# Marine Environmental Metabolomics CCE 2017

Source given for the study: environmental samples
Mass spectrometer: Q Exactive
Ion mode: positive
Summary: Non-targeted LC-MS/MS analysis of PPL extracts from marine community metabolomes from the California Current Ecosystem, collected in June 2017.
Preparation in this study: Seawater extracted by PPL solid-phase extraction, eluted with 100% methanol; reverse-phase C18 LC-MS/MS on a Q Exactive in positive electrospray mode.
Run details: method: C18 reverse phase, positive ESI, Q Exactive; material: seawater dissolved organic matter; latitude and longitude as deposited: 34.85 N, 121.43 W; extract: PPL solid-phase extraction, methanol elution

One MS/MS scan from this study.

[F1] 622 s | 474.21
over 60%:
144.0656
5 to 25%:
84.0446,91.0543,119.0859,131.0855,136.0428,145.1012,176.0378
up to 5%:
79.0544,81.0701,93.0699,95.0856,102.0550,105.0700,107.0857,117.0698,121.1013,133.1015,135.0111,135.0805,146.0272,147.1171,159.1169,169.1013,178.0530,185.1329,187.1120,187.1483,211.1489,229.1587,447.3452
Fragments with one fitting formula: 144.0656 C6H10NO3+, 131.0855 C10H11+, 119.0859 C9H11+, 91.0543 C7H7+, 84.0446 C4H6NO+. Commonly read as 84.0446 (glutamate or glutamine fragment), though other structures fit.
